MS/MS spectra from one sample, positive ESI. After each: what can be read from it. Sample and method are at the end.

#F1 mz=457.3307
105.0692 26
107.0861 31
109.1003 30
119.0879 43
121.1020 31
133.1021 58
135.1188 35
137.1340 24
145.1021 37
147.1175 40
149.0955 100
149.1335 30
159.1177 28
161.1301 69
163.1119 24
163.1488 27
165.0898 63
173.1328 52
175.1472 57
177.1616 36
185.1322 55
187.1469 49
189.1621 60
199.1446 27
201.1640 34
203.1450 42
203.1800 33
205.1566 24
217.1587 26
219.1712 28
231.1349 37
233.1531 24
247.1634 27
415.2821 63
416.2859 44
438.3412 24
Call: Ion formula C29H45O4+; adduct and structure open. A better scan would help confirm this. (p = 0.95). tR 8.4 min.
Assigned peaks: 105.0692 = C8H9+ | 107.0861 = C8H11+ | 109.1003 = C8H13+ | 121.1020 = C9H13+ | 133.1021 = C10H13+ | 145.1021 = C11H13+ | 147.1175 = C11H15+ | 149.0955 = C10H13O+ | 159.1177 = C12H15+ | 163.1119 = C11H15O+ | 163.1488 = C12H19+ | 173.1328 = C13H17+ | 175.1472 = C13H19+ | 185.1322 = C14H17+ | 201.1640 = C15H21+ | 203.1800 = C15H23+ | 217.1587 = C15H21O+ | 233.1531 = C15H21O2+ | 415.2821 = C26H39O4+ (C3H6 lost)

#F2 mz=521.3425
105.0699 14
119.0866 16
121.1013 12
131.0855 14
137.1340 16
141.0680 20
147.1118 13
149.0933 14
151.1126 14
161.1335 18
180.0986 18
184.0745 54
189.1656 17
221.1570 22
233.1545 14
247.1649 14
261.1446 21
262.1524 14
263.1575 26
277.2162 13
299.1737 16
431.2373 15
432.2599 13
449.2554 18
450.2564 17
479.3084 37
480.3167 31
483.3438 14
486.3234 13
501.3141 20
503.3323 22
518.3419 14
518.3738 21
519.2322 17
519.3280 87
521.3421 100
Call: Mass differences fit H2O to 503.3323. Low-mass fragments fit 151.1126 C10H15O+, 147.1118 C6H15N2O2+, 131.0855 C10H11+, 121.1013 C9H13+, 105.0699 C8H9+. No confident formula. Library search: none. tR 8.4 min.

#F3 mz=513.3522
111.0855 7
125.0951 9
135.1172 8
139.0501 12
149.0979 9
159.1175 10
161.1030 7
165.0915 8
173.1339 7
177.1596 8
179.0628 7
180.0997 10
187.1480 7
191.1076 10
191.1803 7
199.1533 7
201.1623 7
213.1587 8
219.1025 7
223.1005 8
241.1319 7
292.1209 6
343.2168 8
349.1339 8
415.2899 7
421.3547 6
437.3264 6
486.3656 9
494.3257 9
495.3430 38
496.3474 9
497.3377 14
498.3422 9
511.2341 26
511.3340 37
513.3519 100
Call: [M+Na]+ of C30H50O5; best candidate, uncertain: Cycloastragenol, CC(C)(O)C1CCC(C)(C2C(O)CC3(C)C4CC(O)C5C(C)(C)C(O)CCC56CC46CCC23C)O1. tR 8.4 min.

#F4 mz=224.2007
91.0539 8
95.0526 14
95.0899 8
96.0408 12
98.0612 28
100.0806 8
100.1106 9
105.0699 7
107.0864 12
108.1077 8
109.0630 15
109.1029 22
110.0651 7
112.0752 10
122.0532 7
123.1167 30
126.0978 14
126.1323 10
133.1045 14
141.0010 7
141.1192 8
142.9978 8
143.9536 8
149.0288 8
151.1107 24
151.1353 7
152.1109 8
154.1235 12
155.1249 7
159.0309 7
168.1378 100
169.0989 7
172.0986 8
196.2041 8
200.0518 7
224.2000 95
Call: Ion formula C14H26NO+; adduct and structure open. A better scan would help confirm this. (p = 0.97). tR 8.4 min.
Assigned peaks: 91.0539 = C7H7+ (C7H19NO lost) | 105.0699 = C8H9+ (C6H17NO lost) | 107.0864 = C8H11+ (C6H15NO lost) | 112.0752 = C6H10NO+ (C8H16 lost) | 123.1167 = C9H15+ (C5H11NO lost) | 154.1235 = C9H16NO+ (C5H10 lost) | 168.1378 = C10H18NO+ (C4H8 lost) | 224.2000 = C14H26NO+ precursor

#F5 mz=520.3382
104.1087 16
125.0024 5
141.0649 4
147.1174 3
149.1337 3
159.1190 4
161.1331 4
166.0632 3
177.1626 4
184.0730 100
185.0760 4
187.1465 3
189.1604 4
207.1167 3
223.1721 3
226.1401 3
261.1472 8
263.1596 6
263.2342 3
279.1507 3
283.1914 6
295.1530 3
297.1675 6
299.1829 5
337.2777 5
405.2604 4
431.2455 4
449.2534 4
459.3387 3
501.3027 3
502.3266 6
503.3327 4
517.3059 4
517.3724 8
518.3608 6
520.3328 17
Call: A weak lead: LPC 18:2, C26H50NO7P, [M+H]+. (p = 0.58). tR 8.5 min.
Assigned peaks: 184.0730 = C5H15NO4P+ | 261.1472 = C16H21O3+ | 283.1914 = C16H27O4+ | 502.3266 = C26H49NO6P+ (H2O lost)

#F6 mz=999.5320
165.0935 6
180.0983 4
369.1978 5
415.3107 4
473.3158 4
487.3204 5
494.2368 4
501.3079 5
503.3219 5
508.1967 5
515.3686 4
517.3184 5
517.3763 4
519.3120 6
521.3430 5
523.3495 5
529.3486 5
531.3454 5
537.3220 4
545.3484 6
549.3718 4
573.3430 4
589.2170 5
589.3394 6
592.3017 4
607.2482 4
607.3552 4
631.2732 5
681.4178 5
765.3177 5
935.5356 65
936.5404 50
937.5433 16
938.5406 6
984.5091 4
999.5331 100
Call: Ion C51H76N8NaO9S+, likely [M+Na]+ of C51H76N8O9S; structure open. tR 8.5 min.

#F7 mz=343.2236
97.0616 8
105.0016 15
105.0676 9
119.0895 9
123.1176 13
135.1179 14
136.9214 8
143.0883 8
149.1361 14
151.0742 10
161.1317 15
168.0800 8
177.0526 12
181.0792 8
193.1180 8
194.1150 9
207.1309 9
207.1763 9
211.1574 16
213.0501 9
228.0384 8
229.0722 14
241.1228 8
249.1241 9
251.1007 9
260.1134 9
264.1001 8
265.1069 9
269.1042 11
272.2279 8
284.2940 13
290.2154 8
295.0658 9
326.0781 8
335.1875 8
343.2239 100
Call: Tentative composition C20H32NaO3+. A better scan would help confirm this. tR 8.6 min.

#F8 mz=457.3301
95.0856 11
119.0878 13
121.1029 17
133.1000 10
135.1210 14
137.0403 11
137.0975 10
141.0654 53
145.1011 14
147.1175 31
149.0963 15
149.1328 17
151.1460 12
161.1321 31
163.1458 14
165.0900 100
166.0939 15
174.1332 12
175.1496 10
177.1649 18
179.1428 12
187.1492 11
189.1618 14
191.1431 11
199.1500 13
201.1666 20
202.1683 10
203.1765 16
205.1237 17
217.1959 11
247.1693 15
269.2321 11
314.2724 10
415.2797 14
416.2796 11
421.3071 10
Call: Tentative composition C29H45O4+. tR 8.6 min.

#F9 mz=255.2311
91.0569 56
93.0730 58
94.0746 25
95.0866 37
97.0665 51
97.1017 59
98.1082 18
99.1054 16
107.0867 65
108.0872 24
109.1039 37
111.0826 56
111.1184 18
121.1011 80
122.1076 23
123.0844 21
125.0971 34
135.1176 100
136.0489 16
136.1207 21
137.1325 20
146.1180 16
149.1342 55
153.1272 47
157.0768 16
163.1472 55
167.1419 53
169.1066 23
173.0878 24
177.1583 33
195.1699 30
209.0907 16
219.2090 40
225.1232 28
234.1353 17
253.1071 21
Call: Ion formula C16H31O2+; adduct and structure open. Some main peaks are unassigned, so the spectrum may be mixed. tR 8.6 min.

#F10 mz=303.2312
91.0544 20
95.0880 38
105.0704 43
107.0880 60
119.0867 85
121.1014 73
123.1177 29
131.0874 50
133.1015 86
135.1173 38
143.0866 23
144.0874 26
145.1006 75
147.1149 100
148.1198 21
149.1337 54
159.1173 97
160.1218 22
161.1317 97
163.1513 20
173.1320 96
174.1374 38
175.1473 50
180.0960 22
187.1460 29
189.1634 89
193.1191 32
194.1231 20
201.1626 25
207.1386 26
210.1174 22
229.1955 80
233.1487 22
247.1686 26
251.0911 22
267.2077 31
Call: Ion formula C20H31O2+; adduct and structure open. (p = 1.00). tR 8.7 min.
Assigned peaks: 91.0544 = C7H7+ | 105.0704 = C8H9+ (C12H22O2 lost) | 121.1014 = C9H13+ (C11H18O2 lost) | 123.1177 = C9H15+ (C11H16O2 lost) | 133.1015 = C10H13+ (C10H18O2 lost) | 135.1173 = C10H15+ (C10H16O2 lost) | 145.1006 = C11H13+ (C9H18O2 lost) | 159.1173 = C12H15+ (C8H16O2 lost) | 161.1317 = C12H17+ (C8H14O2 lost) | 173.1320 = C13H17+ (C7H14O2 lost) | 175.1473 = C13H19+ (C7H12O2 lost) | 189.1634 = C14H21+ (C6H10O2 lost) | 201.1626 = C15H21+ (C5H10O2 lost) | 207.1386 = C13H19O2+ (C7H12 lost) | 229.1955 = C17H25+ (C3H6O2 lost) | 247.1686 = C16H23O2+ (C4H8 lost)

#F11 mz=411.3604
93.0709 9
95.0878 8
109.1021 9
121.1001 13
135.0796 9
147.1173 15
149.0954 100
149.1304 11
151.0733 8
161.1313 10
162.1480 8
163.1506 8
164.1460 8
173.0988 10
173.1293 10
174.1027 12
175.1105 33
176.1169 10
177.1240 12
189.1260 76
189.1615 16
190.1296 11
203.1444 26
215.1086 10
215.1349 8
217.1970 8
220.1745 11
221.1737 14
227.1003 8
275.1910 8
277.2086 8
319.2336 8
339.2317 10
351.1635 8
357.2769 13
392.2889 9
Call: Tentative composition C29H47O+. tR 8.7 min.

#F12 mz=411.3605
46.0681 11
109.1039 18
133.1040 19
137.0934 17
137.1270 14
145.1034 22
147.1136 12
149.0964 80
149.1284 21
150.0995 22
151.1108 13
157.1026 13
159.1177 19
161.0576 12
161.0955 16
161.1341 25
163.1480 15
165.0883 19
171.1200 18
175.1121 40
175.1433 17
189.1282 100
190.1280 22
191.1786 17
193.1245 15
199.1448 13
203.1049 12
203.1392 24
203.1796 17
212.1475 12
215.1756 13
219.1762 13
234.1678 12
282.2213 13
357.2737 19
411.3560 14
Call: Tentative composition C29H47O+. Some main peaks are unassigned, so the spectrum may be mixed. tR 8.7 min.

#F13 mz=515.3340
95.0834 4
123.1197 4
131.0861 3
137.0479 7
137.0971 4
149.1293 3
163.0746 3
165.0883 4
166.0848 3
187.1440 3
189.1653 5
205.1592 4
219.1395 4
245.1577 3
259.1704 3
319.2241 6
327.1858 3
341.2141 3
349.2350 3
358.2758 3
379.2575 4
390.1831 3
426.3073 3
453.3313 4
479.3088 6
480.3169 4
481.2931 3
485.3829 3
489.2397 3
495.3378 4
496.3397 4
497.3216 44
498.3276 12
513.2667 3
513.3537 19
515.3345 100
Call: Tentative composition C29H48NaO6+. (p = 0.57). tR 8.7 min.
Assigned peaks: 131.0861 = C10H11+ | 163.0746 = C10H11O2+ | 165.0883 = C8H14NaO2+ | 205.1592 = C14H21O+ | 259.1704 = C17H23O2+ | 319.2241 = C18H32NaO3+ (C11H16O3 lost) | 349.2350 = C19H34NaO4+ (C10H14O2 lost) | 453.3313 = C28H46NaO3+ (CH2O3 lost) | 497.3216 = C29H46NaO5+ (H2O lost) | 515.3345 = C29H48NaO6+ precursor

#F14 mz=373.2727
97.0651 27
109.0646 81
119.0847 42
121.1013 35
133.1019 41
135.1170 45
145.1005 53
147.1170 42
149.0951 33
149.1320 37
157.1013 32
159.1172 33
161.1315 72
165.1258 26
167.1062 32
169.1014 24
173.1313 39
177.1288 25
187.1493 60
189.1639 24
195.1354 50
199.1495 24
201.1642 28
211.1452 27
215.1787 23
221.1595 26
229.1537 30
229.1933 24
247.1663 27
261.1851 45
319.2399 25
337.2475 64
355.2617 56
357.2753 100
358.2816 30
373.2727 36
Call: Ion formula C24H37O3+; adduct and structure open. Class: Steroids and steroid derivatives. (p = 1.00). tR 8.7 min.
Assigned peaks: 97.0651 = C6H9O+ | 109.0646 = C7H9O+ | 119.0847 = C9H11+ | 121.1013 = C9H13+ | 133.1019 = C10H13+ | 135.1170 = C10H15+ | 145.1005 = C11H13+ | 147.1170 = C11H15+ | 149.1320 = C11H17+ | 157.1013 = C12H13+ | 159.1172 = C12H15+ | 161.1315 = C12H17+ | 167.1062 = C10H15O2+ | 169.1014 = C13H13+ | 189.1639 = C14H21+ (C10H16O3 lost) | 201.1642 = C15H21+ (C9H16O3 lost) | 215.1787 = C16H23+ (C8H14O3 lost) | 261.1851 = C17H25O2+ (C7H12O lost) | 355.2617 = C24H35O2+ (H2O lost) | 373.2727 = C24H37O3+ precursor

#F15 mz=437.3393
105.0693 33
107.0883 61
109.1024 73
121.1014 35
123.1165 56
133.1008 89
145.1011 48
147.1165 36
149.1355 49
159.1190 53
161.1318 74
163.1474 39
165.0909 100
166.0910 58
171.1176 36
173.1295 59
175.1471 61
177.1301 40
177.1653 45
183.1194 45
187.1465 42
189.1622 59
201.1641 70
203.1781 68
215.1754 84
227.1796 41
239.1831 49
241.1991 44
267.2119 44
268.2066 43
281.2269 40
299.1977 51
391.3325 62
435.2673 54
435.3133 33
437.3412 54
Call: Ion formula C30H45O2+; adduct and structure open. tR 8.7 min.

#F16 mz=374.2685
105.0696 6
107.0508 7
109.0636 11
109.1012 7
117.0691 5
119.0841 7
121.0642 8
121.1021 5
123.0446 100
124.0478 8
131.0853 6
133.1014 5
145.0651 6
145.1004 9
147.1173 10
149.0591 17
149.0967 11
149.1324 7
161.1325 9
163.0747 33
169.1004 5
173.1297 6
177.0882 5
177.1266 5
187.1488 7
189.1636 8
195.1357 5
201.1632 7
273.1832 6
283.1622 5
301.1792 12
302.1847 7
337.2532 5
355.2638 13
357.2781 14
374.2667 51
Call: Ion formula C23H36NO3+; adduct and structure open. A better scan would help confirm this. (p = 0.90). tR 8.8 min.
Assigned peaks: 105.0696 = C8H9+ | 109.1012 = C8H13+ | 117.0691 = C9H9+ | 121.0642 = C8H9O+ | 121.1021 = C9H13+ | 123.0446 = C7H7O2+ | 131.0853 = C10H11+ | 133.1014 = C10H13+ | 145.0651 = C10H9O+ | 145.1004 = C11H13+ | 147.1173 = C11H15+ | 149.0591 = C9H9O2+ | 149.0967 = C10H13O+ | 149.1324 = C11H17+ | 161.1325 = C12H17+ | 163.0747 = C10H11O2+ | 169.1004 = C13H13+ | 177.1266 = C12H17O+ (C11H19NO2 lost) | 187.1488 = C14H19+ (C9H17NO3 lost) | 189.1636 = C14H21+ (C9H15NO3 lost) | 201.1632 = C15H21+ (C8H15NO3 lost) | 273.1832 = C18H25O2+ (C5H11NO lost) | 301.1792 = C19H25O3+ (C4H11N lost) | 374.2667 = C23H36NO3+ precursor

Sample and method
Organism: Homo sapiens
MS platform: maXis
Method: aqueous extract, maXis
Material: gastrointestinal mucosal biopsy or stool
Data set: Human dataset
